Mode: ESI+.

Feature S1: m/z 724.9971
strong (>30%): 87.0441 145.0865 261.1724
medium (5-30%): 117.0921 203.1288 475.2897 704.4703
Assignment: Fragments with one fitting formula: 145.0865 C7H13O3+, 87.0441 C4H7O2+. Retention 9.8 min.

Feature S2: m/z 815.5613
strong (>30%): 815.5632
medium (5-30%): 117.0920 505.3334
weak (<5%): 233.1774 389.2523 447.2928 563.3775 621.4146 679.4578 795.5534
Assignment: Neutral losses: HF to 795.5534. Retention 10.0 min.

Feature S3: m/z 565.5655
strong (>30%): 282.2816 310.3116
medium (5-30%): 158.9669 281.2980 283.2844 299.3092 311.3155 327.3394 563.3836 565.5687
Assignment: Tentative composition C36H73N2O2+. The call may need more than this one scan. Retention 10.2 min.

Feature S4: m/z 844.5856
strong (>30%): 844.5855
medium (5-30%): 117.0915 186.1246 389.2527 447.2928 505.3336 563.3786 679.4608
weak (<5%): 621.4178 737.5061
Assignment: Fragments with one fitting formula: 117.0915 C6H13O2+. Retention 10.2 min.

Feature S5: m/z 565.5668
strong (>30%): 282.2798 [C18H36NO+] 310.3109 [C20H40NO+]
medium (5-30%): 281.2992 283.2828 299.3069 [C18H39N2O+] 309.3286 311.3153 327.3383 [C20H43N2O+] 563.3771 565.5685 [C36H73N2O2+ (precursor)]
Assignment: Tentative composition C36H73N2O2+. The call may need more than this one scan. Estimated probability 0.82. Retention 10.3 min.
Chance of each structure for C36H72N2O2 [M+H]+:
- 0.11 N-[2-(hexadecanoylamino)ethyl]octadecanamide, CCCCCCCCCCCCCCCCCC(=O)NCCNC(=O)CCCCCCCCCCCCCCC
- 0.05 CCCCCCCCCCCCCCCC(=O)NCCN(CC)C(=O)CCCCCCCCCCCCCCC (in silico)
- 0.84 something else

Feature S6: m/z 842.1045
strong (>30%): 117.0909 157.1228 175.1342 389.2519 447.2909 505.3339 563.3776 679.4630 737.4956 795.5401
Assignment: Fragments with one fitting formula: 157.1228 C9H17O2+. Retention 10.3 min.

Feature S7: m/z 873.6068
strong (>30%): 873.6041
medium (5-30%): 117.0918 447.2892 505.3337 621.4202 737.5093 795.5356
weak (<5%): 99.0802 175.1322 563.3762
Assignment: Fragments with one fitting formula: 117.0918 C6H13O2+. Retention 10.5 min.

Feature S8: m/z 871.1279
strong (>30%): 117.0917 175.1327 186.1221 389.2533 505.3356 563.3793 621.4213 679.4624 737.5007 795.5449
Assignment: Fragments with one fitting formula: 117.0917 C6H13O2+. Retention 10.6 min.

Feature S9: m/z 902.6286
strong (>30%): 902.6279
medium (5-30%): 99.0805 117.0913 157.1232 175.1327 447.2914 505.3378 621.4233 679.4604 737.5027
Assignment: Fragments with one fitting formula: 157.1232 C9H17O2+, 117.0913 C6H13O2+, 99.0805 C6H11O+. Retention 10.8 min.

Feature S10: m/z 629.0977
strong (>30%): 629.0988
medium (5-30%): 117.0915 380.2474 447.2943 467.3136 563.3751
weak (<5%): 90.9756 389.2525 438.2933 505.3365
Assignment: Likely inorganic or metal-containing ion. This scan alone may not settle the call. Estimated probability 0.78. Retention 10.9 min.

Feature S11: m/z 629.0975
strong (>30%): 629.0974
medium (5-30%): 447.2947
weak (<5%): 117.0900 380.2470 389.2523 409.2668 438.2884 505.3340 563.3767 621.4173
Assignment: Likely inorganic or metal-containing ion. This scan alone may not settle the call. Estimated probability 0.78. Retention 10.9 min.

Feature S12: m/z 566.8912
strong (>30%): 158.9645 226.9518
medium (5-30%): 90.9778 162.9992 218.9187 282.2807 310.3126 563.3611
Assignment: Likely salt cluster ion: C8O8F12Na5+. Estimated probability 0.82. Retention 11.0 min.

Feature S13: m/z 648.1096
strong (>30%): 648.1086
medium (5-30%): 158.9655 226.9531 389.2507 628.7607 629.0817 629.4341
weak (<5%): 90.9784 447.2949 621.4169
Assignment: Likely inorganic or metal-containing ion. This scan alone may not settle the call. Estimated probability 0.78. Retention 11.1 min.

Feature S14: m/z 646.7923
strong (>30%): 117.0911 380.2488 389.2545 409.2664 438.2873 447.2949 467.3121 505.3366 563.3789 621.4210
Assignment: Fragments with one fitting formula: 117.0911 C6H13O2+. Retention 11.2 min.

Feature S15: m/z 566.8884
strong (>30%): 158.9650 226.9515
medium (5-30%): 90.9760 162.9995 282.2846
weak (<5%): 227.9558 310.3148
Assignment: Likely inorganic or metal-containing ion. Estimated probability 0.80. Retention 11.3 min.

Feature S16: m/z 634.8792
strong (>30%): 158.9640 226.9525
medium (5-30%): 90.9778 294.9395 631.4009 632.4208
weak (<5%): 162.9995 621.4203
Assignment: Likely inorganic or metal-containing ion. Estimated probability 0.80. Retention 11.3 min.

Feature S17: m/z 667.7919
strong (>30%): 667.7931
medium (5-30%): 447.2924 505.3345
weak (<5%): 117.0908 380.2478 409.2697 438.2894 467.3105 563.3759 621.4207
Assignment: Likely inorganic or metal-containing ion. This scan alone may not settle the call. Estimated probability 0.77. Retention 11.5 min.

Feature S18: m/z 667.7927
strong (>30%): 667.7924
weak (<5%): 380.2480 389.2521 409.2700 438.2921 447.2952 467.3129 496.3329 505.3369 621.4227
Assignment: Likely inorganic or metal-containing ion. This scan alone may not settle the call. Estimated probability 0.78. Retention 11.5 min.

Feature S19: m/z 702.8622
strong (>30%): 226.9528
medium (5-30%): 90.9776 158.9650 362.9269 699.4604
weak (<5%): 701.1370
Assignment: Likely salt cluster ion: C7H14O21P2Na9+. This scan alone may not settle the call. Estimated probability 0.78. Retention 11.6 min.

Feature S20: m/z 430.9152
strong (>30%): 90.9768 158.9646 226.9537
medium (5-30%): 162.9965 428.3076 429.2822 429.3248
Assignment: Likely salt cluster ion: C6H6O12Na7+. Estimated probability 0.84. Retention 11.6 min.

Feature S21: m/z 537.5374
strong (>30%): 282.2798 [C18H36NO+]
medium (5-30%): 281.2959 [C18H37N2+] 283.2840 299.3073 [C18H39N2O+] 300.3074 537.5364 [C34H69N2O2+ (precursor)]
weak (<5%): 129.9894
Assignment: [M+H]+ of C34H68N2O2; a weak lead is N-[2-(hexadecanoylamino)ethyl]hexadecanamide, CCCCCCCCCCCCCCCC(=O)NCCNC(=O)CCCCCCCCCCCCCCC or something close to it. Estimated probability 0.68. Retention 11.7 min.
Chance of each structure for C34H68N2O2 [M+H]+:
- 0.68 N-[2-(hexadecanoylamino)ethyl]hexadecanamide, CCCCCCCCCCCCCCCC(=O)NCCNC(=O)CCCCCCCCCCCCCCC
- 0.32 something else

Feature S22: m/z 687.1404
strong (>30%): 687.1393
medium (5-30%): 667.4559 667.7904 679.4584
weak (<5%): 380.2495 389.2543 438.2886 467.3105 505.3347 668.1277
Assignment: Not annotated. Retention 11.8 min.

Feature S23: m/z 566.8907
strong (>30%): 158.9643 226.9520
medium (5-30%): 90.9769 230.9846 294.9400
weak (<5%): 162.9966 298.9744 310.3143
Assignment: Likely inorganic or metal-containing ion. Estimated probability 0.80. Retention 11.8 min.

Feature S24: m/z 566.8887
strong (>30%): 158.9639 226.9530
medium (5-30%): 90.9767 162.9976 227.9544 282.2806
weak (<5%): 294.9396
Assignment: Likely inorganic or metal-containing ion. Estimated probability 0.80. Retention 11.9 min.

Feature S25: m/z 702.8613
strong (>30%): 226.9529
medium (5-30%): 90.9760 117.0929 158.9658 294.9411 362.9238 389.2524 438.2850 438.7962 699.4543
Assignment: Likely salt cluster ion: C7H14O21P2Na9+. This scan alone may not settle the call. Estimated probability 0.79. Retention 12.0 min.

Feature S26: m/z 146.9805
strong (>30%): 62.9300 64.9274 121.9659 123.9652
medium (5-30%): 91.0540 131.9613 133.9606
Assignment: Likely inorganic or metal-containing ion. Estimated probability 0.80. Retention 12.2 min.

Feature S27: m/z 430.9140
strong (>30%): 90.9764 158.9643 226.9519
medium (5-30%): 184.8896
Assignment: Likely salt cluster ion: C6H6O12Na7+. Estimated probability 0.84. Retention 12.2 min.

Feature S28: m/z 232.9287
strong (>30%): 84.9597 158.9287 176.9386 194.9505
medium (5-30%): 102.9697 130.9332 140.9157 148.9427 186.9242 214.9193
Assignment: Likely inorganic or metal-containing ion. Estimated probability 0.80. Retention 12.3 min.

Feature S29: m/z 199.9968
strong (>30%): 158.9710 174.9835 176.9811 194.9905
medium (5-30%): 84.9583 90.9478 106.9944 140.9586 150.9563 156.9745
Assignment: Likely inorganic or metal-containing ion. Estimated probability 0.80. Retention 12.4 min.

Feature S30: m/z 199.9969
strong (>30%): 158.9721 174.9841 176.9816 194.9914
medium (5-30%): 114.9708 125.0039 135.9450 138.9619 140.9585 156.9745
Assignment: Likely inorganic or metal-containing ion. Estimated probability 0.80. Retention 12.5 min.

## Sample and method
Species: Mus musculus
Acquired on: maXis
Preparation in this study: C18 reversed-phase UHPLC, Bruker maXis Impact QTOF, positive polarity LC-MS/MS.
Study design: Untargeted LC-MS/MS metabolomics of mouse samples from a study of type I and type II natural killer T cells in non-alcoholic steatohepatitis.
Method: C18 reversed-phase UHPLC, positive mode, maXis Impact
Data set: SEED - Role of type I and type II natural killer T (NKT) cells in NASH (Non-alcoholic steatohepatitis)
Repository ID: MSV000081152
